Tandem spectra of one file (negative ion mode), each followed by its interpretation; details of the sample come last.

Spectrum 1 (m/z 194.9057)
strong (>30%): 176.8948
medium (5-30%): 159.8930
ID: Likely inorganic or metal-containing ion. This scan alone may not settle the call. Retention time: 0.1 min.

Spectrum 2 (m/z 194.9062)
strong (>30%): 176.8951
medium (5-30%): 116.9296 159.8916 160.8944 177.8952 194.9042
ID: Likely inorganic or metal-containing ion. Retention time: 0.1 min.

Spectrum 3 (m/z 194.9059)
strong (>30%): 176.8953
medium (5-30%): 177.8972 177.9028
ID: Likely inorganic or metal-containing ion. Retention time: 0.2 min.

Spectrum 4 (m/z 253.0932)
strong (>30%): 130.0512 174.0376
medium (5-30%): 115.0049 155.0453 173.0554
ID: Tentative composition C9H17O8-. Much of the strong signal is not assigned to this ion. Retention time: 0.4 min.

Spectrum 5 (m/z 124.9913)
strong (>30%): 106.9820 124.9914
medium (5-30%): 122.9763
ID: The ion is C2H5O4S-. This scan alone may not settle the call. Retention time: 0.5 min.

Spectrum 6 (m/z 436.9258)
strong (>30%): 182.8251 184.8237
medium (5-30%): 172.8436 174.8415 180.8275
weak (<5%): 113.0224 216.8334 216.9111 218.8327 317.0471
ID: Likely inorganic or metal-containing ion. Retention time: 0.5 min.

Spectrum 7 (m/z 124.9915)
strong (>30%): 106.9815 [C2H3O3S- loss of H2O] 124.9919 [C2H5O4S- precursor]
medium (5-30%): 122.9760
ID: C2H5O4S-; most likely C2H6O4S as [M-H]-. No structure assigned. Retention time: 0.5 min.
Possible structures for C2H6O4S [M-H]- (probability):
0.50 Isethionic acid, O=S(=O)(O)CCO
0.05 1-hydroxyethane-1-sulfonic acid, CC(O)S(=O)(=O)O
0.45 other

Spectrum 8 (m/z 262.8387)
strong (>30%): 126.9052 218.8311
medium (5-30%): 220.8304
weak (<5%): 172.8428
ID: Likely inorganic or metal-containing ion. Retention time: 0.5 min.

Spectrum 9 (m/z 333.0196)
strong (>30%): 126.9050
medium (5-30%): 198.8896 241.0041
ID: Tentative composition C9H18BrO8-. This scan alone may not settle the call. Retention time: 0.5 min.

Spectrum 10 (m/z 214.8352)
strong (>30%): 170.8451 [CHBr2- loss of CO2]
medium (5-30%): 172.8431
ID: Likely Dibromoacetic acid, O=C(O)C(Br)Br (C2H2Br2O2, [M-H]-). Likely class: Carboxylic acids and derivatives. Retention time: 0.5 min.
Possible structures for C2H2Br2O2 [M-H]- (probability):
0.81 Dibromoacetic acid, O=C(O)C(Br)Br
0.19 other

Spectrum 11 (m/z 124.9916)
strong (>30%): 106.9815 [C2H3O3S- loss of H2O] 124.9912 [C2H5O4S- precursor]
medium (5-30%): 122.9746
ID: C2H5O4S-; most likely C2H6O4S as [M-H]-. No structure assigned. Retention time: 0.5 min.
Possible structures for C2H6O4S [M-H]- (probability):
0.50 Isethionic acid, O=S(=O)(O)CCO
0.05 1-hydroxyethane-1-sulfonic acid, CC(O)S(=O)(=O)O
0.45 other

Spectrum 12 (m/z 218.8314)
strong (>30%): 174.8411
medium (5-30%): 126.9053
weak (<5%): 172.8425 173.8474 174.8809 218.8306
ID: Likely inorganic or metal-containing ion. Retention time: 0.5 min.

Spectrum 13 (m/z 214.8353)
strong (>30%): 170.8448 [CHBr2- loss of CO2]
medium (5-30%): 172.8430
ID: Likely Dibromoacetic acid, O=C(O)C(Br)Br (C2H2Br2O2, [M-H]-). Likely class: Carboxylic acids and derivatives. Retention time: 0.5 min.
Possible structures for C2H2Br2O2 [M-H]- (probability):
0.81 Dibromoacetic acid, O=C(O)C(Br)Br
0.19 other

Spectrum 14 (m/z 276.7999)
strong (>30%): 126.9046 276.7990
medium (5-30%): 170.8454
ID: Likely inorganic or metal-containing ion. Retention time: 0.6 min.

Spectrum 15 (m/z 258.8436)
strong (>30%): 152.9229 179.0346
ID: Likely inorganic or metal-containing ion. This scan alone may not settle the call. Retention time: 0.6 min.

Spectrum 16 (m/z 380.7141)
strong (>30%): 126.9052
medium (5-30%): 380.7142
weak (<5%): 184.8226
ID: Likely inorganic or metal-containing ion. This scan alone may not settle the call. Retention time: 0.6 min.

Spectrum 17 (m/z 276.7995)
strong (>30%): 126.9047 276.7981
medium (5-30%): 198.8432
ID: Likely inorganic or metal-containing ion. This scan alone may not settle the call. Retention time: 0.6 min.

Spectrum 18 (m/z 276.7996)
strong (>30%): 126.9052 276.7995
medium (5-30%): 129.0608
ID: Likely inorganic or metal-containing ion. This scan alone may not settle the call. Retention time: 0.6 min.

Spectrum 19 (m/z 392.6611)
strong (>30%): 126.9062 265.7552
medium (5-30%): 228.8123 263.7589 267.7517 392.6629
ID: Likely inorganic or metal-containing ion. Retention time: 0.6 min.

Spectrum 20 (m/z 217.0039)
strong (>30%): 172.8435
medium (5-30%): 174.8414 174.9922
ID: Likely inorganic or metal-containing ion. The spectrum may be mixed. Retention time: 0.6 min.

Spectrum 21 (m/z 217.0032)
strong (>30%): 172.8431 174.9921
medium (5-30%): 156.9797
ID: Likely inorganic or metal-containing ion. This scan alone may not settle the call. Retention time: 0.7 min.

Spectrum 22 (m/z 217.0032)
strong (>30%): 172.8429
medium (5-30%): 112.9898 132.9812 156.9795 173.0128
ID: Likely inorganic or metal-containing ion. This scan alone may not settle the call. Retention time: 0.7 min.

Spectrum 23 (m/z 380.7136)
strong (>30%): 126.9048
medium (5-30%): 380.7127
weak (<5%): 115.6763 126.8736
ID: Likely inorganic or metal-containing ion. This scan alone may not settle the call. Retention time: 0.7 min.

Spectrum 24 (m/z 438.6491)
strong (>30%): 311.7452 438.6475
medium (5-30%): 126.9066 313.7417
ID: Likely inorganic or metal-containing ion. This scan alone may not settle the call. Retention time: 0.7 min.

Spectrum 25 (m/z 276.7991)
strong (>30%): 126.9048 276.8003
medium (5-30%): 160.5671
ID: Likely inorganic or metal-containing ion. This scan alone may not settle the call. Retention time: 0.7 min.

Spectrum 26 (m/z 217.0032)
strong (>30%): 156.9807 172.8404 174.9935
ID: Likely inorganic or metal-containing ion. This scan alone may not settle the call. Retention time: 0.7 min.

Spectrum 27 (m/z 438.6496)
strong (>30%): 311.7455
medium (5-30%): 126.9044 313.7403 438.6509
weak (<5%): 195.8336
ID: Likely inorganic or metal-containing ion. This scan alone may not settle the call. Retention time: 0.7 min.

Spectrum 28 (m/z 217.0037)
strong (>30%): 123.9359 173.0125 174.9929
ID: Likely inorganic or metal-containing ion. This scan alone may not settle the call. Retention time: 0.7 min.

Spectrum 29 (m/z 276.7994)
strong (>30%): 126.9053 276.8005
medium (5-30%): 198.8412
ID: Likely inorganic or metal-containing ion. This scan alone may not settle the call. Retention time: 0.8 min.

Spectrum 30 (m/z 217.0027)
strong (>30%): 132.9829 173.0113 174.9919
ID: Likely inorganic or metal-containing ion. This scan alone may not settle the call. Retention time: 0.8 min.

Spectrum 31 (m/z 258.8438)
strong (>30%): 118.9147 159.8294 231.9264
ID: Likely inorganic or metal-containing ion. This scan alone may not settle the call. Retention time: 0.8 min.

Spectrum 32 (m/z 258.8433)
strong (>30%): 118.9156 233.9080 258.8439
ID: Likely inorganic or metal-containing ion. This scan alone may not settle the call. Retention time: 0.8 min.

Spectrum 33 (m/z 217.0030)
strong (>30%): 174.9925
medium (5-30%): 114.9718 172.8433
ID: Likely inorganic or metal-containing ion. This scan alone may not settle the call. Retention time: 0.8 min.

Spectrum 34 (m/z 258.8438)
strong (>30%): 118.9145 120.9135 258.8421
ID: Likely inorganic or metal-containing ion. This scan alone may not settle the call. Retention time: 0.9 min.

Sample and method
Sample origin: Asparagopsis taxiformis
Mass spectrometer: Bruker timsTOF
Preparation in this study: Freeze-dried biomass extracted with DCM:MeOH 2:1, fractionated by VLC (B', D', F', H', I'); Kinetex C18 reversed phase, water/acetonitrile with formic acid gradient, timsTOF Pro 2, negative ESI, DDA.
Sampling year: 2022
Time: Spring
Material: gametophyte thalli
Sample metadata: month: 4
Study: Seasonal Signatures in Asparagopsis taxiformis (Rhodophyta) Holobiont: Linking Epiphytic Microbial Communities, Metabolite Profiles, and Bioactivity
